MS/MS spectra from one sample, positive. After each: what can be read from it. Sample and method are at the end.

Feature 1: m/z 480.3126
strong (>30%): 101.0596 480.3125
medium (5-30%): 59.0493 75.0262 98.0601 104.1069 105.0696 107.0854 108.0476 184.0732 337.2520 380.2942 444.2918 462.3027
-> Ion C27H46NO4S+, likely [M+H]+ of C27H45NO4S; structure open. tR 333 s.
Structure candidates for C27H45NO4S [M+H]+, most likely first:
  0.13 CSCCNC(=O)CCC(C)C1CCC2C3C(O)CC4CC(O)CCC4(C)C3CC(=O)C12C (in silico)
  0.04 CSCCNC1CCC2(C)C(C1)CC(O)C1C2CC(=O)C2(C)C(C(C)CCC(=O)O)CCC12 (in silico)
  0.03 CC(CCC(=O)O)C1CCC2C3C(O)CC4CC5(CCC4(C)C3CC(O)C12C)NCCCS5 (in silico)
  0.80 other
Peak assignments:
  59.0493: C3H7O+
  75.0262: C3H7S+
  98.0601: C5H8NO+
  101.0596: C5H9O2+
  104.1069: C5H14NO+
  105.0696: C8H9+
  107.0854: C8H11+
  108.0476: C3H10NOS+
  337.2520: C24H33O+
  380.2942: C26H38NO+
  444.2918: C27H42NO2S+ loss of 2 H2O
  462.3027: C27H44NO3S+ loss of H2O
  480.3125: C27H46NO4S+ (precursor)

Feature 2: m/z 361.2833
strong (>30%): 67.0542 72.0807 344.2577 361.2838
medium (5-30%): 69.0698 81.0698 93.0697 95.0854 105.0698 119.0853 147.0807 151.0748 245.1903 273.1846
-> Ion formula probably C22H37N2O2+. tR 336 s.
Peak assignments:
  67.0542: C5H7+
  69.0698: C5H9+
  72.0807: C4H10N+
  81.0698: C6H9+
  93.0697: C7H9+
  95.0854: C7H11+
  105.0698: C8H9+
  119.0853: C9H11+
  147.0807: C10H11O+
  151.0748: C9H11O2+
  245.1903: C17H25O+
  273.1846: C18H25O2+ loss of C4H12N2
  344.2577: C22H34NO2+ loss of NH3
  361.2838: C22H37N2O2+ (precursor)

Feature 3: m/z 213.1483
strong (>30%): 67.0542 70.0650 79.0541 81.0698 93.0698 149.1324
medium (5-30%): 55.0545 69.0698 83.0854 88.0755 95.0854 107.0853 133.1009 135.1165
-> Mass differences fit CH2O2 + H2O to 149.1324. Small ions: 149.1324 C11H17+, 135.1165 C10H15+, 107.0853 C8H11+, 95.0854 C7H11+, 93.0698 C7H9+, 83.0854 C6H11+, 81.0698 C6H9+, 79.0541 C6H7+, 69.0698 C5H9+, 67.0542 C5H7+, 55.0545 C4H7+. Formula: undetermined. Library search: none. tR 333 s.

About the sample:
Organism or sample type: Mus musculus
Instrument: Q Exactive
Sample: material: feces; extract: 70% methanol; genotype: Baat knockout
Project: BAAT knockout mouse metabolome
Keywords: Mouse, bile acid, BAAT
Accession: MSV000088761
